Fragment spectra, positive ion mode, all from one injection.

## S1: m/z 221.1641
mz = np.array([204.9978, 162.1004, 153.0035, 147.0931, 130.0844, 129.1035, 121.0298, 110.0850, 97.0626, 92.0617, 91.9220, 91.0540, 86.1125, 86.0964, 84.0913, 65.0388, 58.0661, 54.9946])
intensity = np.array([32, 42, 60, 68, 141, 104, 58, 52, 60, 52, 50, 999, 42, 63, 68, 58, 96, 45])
ann = ["", "", "", "", "", "", "", "", "", "", "", "C7H7+", "", "C5H12N+", "", "C5H5+", "", ""]
Best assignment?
C13H21N2O+; most likely C13H20N2O as [M+H]+. No structure assigned. This scan alone may not settle the call. Estimated probability 0.73. Retention 20.0 min.

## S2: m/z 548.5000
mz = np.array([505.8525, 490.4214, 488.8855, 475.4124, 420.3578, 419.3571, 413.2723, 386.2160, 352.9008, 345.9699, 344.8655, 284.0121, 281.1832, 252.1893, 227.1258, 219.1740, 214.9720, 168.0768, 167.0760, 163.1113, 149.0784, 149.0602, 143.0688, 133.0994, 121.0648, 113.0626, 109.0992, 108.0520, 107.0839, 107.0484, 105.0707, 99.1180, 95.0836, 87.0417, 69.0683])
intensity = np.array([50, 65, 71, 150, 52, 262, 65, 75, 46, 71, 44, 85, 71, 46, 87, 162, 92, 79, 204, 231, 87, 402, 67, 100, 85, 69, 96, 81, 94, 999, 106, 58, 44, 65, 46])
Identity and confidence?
Candidate ion formulas, none certain: C35H66NO3+, score 0.28. Low-mass fragments fit 121.0648 C8H9O+, 105.0707 C8H9+. Retention 20.0 min.

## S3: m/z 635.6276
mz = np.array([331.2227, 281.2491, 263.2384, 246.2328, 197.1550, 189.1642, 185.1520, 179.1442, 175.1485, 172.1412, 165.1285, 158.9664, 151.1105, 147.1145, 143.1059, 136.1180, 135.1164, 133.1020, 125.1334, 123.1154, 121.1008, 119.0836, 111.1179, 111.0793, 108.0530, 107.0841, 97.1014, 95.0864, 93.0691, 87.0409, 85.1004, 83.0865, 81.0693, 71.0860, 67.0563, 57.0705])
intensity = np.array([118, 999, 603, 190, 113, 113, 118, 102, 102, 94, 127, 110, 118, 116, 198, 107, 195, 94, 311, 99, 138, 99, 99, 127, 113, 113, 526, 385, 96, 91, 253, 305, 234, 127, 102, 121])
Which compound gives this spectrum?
Low-mass fragments fit 135.1164 C10H15+, 133.1020 C10H13+, 121.1008 C9H13+, 97.1014 C7H13+, 93.0691 C7H9+, 85.1004 C6H13+, 81.0693 C6H9+, 71.0860 C5H11+, 57.0705 C4H9+. Retention 20.1 min.

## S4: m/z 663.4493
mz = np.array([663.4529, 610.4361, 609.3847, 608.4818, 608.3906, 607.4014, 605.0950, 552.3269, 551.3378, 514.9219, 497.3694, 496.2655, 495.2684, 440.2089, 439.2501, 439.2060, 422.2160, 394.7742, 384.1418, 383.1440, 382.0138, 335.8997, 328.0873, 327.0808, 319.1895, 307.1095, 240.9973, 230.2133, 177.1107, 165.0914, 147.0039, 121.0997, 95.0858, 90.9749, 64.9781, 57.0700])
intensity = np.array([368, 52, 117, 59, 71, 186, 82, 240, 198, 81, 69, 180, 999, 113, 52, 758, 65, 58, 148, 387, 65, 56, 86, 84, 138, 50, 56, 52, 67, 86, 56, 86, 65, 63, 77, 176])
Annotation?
Low-mass fragments fit 95.0858 C7H11+, 57.0700 C4H9+. Retention 20.1 min.

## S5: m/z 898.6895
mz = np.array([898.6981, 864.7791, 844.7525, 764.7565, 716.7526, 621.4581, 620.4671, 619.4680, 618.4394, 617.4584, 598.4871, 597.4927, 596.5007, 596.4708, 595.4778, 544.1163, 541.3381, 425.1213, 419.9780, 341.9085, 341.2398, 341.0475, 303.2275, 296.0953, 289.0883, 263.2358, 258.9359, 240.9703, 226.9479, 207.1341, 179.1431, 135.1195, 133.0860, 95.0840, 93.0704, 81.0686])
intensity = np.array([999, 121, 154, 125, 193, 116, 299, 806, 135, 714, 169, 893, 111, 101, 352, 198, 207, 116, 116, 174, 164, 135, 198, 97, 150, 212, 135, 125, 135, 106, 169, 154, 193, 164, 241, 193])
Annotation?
Ion formula probably C57H94NaO6+. The selected precursor is its M+1 isotope peak. Retention 20.3 min.

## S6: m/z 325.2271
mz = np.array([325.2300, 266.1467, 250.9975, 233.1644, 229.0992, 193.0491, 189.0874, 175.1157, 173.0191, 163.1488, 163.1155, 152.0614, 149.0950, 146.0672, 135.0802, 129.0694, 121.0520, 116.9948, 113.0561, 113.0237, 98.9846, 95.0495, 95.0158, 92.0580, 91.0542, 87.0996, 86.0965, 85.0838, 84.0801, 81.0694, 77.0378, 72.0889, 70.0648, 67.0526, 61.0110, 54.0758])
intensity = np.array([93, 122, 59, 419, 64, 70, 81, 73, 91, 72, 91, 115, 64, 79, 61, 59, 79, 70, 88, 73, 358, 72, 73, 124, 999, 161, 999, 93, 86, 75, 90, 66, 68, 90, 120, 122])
ann = ["C21H29N2O+ precursor", "", "", "C14H21N2O+", "", "", "", "", "", "C12H19+", "", "C12H8+•", "C10H13O+", "", "C9H11O+", "C10H9+", "", "", "", "", "", "C6H7O+", "", "", "C7H7+ benzyl/tropylium", "", "C5H12N+", "", "C5H10N+", "C6H9+", "C6H5+ phenyl", "", "C4H8N+", "", "", ""]
Identity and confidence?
Likely Denatonium, CC[N+](CC)(CC(=O)Nc1c(C)cccc1C)Cc1ccccc1 (C21H29N2O, [M]+). Likely class: Carboxylic acids and derivatives. Estimated probability 0.84. Retention 20.3 min.
Chance of each structure for C21H29N2O [M]+: Denatonium, CC[N+](CC)(CC(=O)Nc1c(C)cccc1C)Cc1ccccc1 0.84; not listed 0.16

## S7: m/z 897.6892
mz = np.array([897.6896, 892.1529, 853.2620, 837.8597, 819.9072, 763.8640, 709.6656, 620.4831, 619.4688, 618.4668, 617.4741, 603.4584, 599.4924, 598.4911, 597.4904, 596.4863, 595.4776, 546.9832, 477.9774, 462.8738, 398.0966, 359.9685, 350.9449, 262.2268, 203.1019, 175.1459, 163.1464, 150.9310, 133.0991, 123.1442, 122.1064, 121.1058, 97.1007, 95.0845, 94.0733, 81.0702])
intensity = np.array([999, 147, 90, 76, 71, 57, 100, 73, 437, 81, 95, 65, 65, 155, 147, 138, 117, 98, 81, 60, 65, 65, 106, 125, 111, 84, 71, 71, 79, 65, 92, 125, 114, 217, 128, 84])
ann = ["C57H94NaO6+ precursor", "", "", "", "", "", "", "", "", "C41H62O4+•", "", "", "", "C37H67NaO4+•", "C39H65O4+", "", "", "", "", "", "", "", "", "", "", "", "", "", "", "", "", "", "C7H13+", "C7H11+", "", "C6H9+"]
What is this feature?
Ion formula probably C57H94NaO6+. This scan alone may not settle the call. Estimated probability 0.70. Retention 20.4 min.

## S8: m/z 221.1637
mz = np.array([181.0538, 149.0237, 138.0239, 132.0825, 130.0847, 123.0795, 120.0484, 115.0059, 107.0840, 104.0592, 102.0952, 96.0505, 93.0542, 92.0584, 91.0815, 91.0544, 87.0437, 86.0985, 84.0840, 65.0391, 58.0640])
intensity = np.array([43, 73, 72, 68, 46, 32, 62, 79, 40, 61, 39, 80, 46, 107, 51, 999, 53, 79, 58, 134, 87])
ann = ["", "", "", "", "", "", "", "", "", "", "", "", "", "", "", "C7H7+", "", "", "", "C5H5+", ""]
Annotation?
C13H21N2O+; most likely C13H20N2O as [M+H]+. No structure assigned. Estimated probability 0.79. Retention 20.4 min.

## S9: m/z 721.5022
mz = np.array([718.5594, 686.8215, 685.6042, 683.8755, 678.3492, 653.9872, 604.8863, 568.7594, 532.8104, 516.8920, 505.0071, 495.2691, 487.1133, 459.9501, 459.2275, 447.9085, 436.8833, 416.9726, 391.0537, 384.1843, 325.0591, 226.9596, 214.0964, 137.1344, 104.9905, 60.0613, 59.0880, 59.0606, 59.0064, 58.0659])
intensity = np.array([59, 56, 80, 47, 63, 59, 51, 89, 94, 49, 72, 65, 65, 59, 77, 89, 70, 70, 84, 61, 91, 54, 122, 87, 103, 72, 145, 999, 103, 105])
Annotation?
Low-mass fragments fit 59.0606 C2H7N2+, 58.0659 C3H8N+. Retention 20.4 min.

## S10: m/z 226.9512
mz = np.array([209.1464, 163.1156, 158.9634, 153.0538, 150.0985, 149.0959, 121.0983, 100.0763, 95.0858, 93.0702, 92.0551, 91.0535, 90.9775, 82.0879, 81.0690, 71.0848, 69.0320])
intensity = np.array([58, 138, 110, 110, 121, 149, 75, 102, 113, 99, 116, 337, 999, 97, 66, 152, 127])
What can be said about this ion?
Unassigned. Retention 20.4 min.

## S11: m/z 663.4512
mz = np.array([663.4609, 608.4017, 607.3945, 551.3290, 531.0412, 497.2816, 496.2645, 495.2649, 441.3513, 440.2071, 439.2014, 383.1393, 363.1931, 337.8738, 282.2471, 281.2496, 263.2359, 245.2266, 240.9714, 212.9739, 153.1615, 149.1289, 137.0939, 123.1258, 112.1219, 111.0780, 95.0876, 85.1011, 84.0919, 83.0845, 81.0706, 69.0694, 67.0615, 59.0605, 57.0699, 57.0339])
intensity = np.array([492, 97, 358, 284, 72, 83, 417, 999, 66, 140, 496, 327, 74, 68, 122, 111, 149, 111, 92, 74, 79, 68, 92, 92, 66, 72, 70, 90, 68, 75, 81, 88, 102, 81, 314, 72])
ann = ["", "", "", "C34H48O4P+", "", "C30H42O4P+", "", "C30H40O4P+", "", "", "C26H32O4P+", "C22H24O4P+", "", "", "", "", "C18H31O+", "C18H29+", "", "", "", "", "", "", "", "", "", "C6H13+", "", "C6H11+", "C6H9+", "C5H9+", "", "", "C4H9+", "C3H5O+"]
Which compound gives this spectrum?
[M+H]+ of C42H63O4P; a weak lead is Tris(2,4-di-tert-butylphenyl)phosphate, CC(C)(C)c1ccc(OP(=O)(Oc2ccc(C(C)(C)C)cc2C(C)(C)C)Oc2ccc(C(C)(C)C)cc2C(C)(C)C)c(C(C)(C)C)c1 or something close to it. Likely class: Organic phosphoric acids and derivatives. Estimated probability 0.58. Retention 20.5 min.
Chance of each structure for C42H63O4P [M+H]+: Tris(2,4-di-tert-butylphenyl)phosphate, CC(C)(C)c1ccc(OP(=O)(Oc2ccc(C(C)(C)C)cc2C(C)(C)C)Oc2ccc(C(C)(C)C)cc2C(C)(C)C)c(C(C)(C)C)c1 0.22; tris(2,6-ditert-butylphenyl) phosphate, CC(C)(C)c1cccc(C(C)(C)C)c1OP(=O)(Oc1c(C(C)(C)C)cccc1C(C)(C)C)Oc1c(C(C)(C)C)cccc1C(C)(C)C 0.06; tris(2,3-ditert-butylphenyl) phosphate, CC(C)(C)c1cccc(OP(=O)(Oc2cccc(C(C)(C)C)c2C(C)(C)C)Oc2cccc(C(C)(C)C)c2C(C)(C)C)c1C(C)(C)C 0.04; not listed 0.68

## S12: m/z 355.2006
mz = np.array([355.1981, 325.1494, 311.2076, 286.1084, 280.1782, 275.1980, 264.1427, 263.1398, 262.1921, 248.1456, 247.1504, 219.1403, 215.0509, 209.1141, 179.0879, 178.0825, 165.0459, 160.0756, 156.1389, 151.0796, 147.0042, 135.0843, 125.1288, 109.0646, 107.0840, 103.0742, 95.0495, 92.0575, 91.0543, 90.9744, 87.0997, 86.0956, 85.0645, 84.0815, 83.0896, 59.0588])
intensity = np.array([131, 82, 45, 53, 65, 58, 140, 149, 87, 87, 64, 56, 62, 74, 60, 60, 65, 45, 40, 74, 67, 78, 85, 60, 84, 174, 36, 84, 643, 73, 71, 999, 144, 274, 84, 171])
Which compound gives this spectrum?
Low-mass fragments fit 91.0543 C7H7+, 86.0956 C5H12N+, 84.0815 C5H10N+. Possible markers: 91.0543 (benzyl or tropylium), 86.0956 (leucine or isoleucine immonium), 84.0815 (lysine or pipecolate immonium). Retention 20.8 min.

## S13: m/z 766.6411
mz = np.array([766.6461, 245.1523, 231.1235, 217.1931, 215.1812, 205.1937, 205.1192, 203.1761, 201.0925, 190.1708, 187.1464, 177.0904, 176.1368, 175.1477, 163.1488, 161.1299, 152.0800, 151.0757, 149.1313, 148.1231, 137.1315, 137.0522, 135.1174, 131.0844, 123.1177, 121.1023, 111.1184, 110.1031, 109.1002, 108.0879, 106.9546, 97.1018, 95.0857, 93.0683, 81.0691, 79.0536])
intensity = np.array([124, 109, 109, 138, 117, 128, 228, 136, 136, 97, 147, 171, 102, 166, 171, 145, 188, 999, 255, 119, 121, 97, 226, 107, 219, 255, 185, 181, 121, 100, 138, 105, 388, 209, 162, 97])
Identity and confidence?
Low-mass fragments fit 163.1488 C12H19+, 137.1315 C10H17+, 135.1174 C10H15+, 123.1177 C9H15+, 109.1002 C8H13+, 97.1018 C7H13+, 95.0857 C7H11+, 81.0691 C6H9+, 79.0536 C6H7+. Retention 20.9 min.

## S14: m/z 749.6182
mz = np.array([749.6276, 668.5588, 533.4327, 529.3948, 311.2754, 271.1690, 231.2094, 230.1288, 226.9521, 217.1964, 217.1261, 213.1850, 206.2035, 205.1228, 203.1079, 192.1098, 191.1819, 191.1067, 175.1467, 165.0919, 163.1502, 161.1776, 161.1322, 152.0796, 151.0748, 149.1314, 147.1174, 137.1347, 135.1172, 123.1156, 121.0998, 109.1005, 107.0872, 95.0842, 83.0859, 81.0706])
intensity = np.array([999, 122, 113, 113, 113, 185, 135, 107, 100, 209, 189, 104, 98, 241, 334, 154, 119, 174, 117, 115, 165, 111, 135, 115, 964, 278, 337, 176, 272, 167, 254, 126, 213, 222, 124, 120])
ann = ["C53H81O2+ precursor", "", "C37H57O2+", "", "", "C18H23O2+", "C17H27+", "C15H18O2+•", "", "", "", "C13H25O2+", "", "C13H17O2+", "", "", "", "C12H15O2+", "", "", "", "", "C12H17+", "", "C9H11O2+", "C11H17+", "C11H15+", "", "C10H15+", "", "", "C8H13+", "", "", "C6H11+", "C6H9+"]
Identity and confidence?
Ion formula probably C53H81O2+. Likely class: Prenol lipids. This scan alone may not settle the call. Estimated probability 0.74. Retention 20.9 min.
Chance of each structure for C53H80O2 [M+H]+: Plastoquinone, CC(C)=CCCC(C)=CCCC(C)=CCCC(C)=CCCC(C)=CCCC(C)=CCCC(C)=CCCC(C)=CCCC(C)=CCC1=CC(=O)C(C)=C(C)C1=O 0.15; CC(C)=CCCC(C)=CCCC(C)=CCCC(C)=CCCC(C)=CCCC=C(C)CCC(C)=CCCC(C)=CCCC(C)=CCC1=CC(=O)C(C)=C(C)C1=O 0.03; not listed 0.82

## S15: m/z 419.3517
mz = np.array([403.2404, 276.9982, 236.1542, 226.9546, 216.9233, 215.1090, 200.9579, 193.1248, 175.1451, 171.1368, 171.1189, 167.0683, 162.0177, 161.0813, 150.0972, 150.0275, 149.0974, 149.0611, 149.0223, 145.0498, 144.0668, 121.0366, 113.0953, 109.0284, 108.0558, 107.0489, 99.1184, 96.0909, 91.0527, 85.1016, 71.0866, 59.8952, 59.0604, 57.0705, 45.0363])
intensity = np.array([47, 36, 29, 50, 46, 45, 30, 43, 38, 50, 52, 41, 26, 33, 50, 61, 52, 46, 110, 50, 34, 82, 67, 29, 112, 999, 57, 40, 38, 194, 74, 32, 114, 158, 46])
ann = ["", "", "", "", "", "", "", "", "", "C10H19O2+", "", "", "", "", "", "", "", "", "", "", "", "", "C7H13O+", "", "", "C7H7O+", "", "", "", "C6H13+", "", "", "", "C4H9+", ""]
What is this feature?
C27H47O3+; most likely C27H46O3 as [M+H]+. No structure assigned. Estimated probability 0.73. Retention 21.0 min.
Chance of each structure for C27H46O3 [M+H]+: octadecyl 3-(4-hydroxyphenyl)propanoate, CCCCCCCCCCCCCCCCCCOC(=O)CCc1ccc(O)cc1 0.15; nonadecyl 2-(4-hydroxyphenyl)acetate, CCCCCCCCCCCCCCCCCCCOC(=O)Cc1ccc(O)cc1 0.08; 3-(4-hydroxyphenyl)propyl octadecanoate, CCCCCCCCCCCCCCCCCC(=O)OCCCc1ccc(O)cc1 0.04; not listed 0.73

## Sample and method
Sample origin: Nepenthes x ventrata
MS platform: Bruker Daltonics maXis series
Study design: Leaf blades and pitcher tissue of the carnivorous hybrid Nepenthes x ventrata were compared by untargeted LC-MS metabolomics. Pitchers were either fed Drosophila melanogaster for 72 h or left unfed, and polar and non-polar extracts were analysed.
Time: 72 h
Method: diluted 1:10 injection, positive mode
Material: leaf blade
Extract: non-polar (MTBE)
Treatment: untreated (no prey)
Study: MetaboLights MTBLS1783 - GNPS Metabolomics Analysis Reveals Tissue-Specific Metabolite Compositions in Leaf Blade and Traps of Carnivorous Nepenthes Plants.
